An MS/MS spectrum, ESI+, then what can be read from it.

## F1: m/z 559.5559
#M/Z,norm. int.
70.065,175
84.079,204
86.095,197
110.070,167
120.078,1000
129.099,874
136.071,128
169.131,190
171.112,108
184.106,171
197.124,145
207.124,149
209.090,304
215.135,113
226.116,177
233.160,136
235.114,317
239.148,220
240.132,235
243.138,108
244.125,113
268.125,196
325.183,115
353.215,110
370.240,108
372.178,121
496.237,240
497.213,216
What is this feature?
Fragments with one fitting formula: 86.095 C5H12N+, 84.079 C5H10N+, 70.065 C4H8N+. Often a marker: 86.095 (leucine or isoleucine immonium), 84.079 (lysine or pipecolate immonium), 70.065 (proline immonium); isomers are possible. RT = 3.6 min

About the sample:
Species: Mus musculus
MS platform: impact
Study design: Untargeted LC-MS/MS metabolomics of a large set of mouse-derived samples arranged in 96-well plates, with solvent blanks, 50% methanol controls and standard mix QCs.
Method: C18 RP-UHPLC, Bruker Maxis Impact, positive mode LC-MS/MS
